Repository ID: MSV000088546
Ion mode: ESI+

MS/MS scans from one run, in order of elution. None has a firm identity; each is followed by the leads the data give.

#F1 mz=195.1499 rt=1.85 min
#1 (58.066, 43) [C3H8N+]
#2 (84.081, 609) [C5H10N+]
#3 (85.084, 31)
#4 (89.060, 63)
#5 (125.965, 38)
#6 (126.972, 41)
#7 (131.952, 57)
#8 (135.044, 92)
#9 (136.048, 29)
#10 (149.962, 72)
#11 (167.155, 227) [C10H19N2+]
#12 (168.157, 35)
#13 (172.978, 61)
#14 (195.150, 999) [C11H19N2O+ (precursor)]
ID: Tentative composition C11H19N2O+.

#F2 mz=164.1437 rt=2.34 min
#1 (56.002, 54)
#2 (59.050, 85)
#3 (62.917, 50)
#4 (66.900, 54)
#5 (73.057, 55)
#6 (76.095, 50)
#7 (105.070, 72) [C8H9+]
#8 (107.049, 125)
#9 (116.000, 67)
#10 (118.968, 57)
#11 (120.081, 171) [C8H10N+]
#12 (122.962, 59)
#13 (123.081, 80)
#14 (124.088, 107)
#15 (135.105, 771) [C9H13N+•]
#16 (136.108, 84)
#17 (136.113, 205) [C9H14N+]
#18 (137.097, 113)
#19 (142.968, 66)
#20 (147.081, 98)
#21 (164.144, 999) [C11H18N+ (precursor)]
ID: Tentative composition C11H18N+. The call may need more than this one scan.
Ranked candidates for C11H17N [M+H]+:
  N,N-diethyl-3-methylaniline, CCN(CC)c1cccc(C)c1 (0.35)
  N,N-diethyl-4-methylaniline, CCN(CC)c1ccc(C)cc1 (0.03)
  not listed (0.62)

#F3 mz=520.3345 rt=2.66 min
#1 (87.044, 79) [C4H7O2+]
#2 (89.060, 999) [C4H9O2+]
#3 (90.063, 42)
#4 (91.889, 97)
#5 (91.892, 85)
#6 (127.921, 41)
#7 (133.086, 544) [C6H13O3+]
#8 (177.113, 140) [C8H17O4+]
#9 (191.239, 41)
#10 (360.986, 44)
#11 (370.697, 42)
#12 (385.694, 43)
#13 (435.693, 48)
ID: Tentative composition C22H50NO12+. This ion alone may not settle the call.

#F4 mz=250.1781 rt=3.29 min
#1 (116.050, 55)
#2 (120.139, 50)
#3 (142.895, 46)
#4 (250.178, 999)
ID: Tentative composition C13H25NNaO2+.

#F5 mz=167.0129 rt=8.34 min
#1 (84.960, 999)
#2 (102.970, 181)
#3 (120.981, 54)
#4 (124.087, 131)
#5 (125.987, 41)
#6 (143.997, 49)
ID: Reads as inorganic or metal-containing ion.
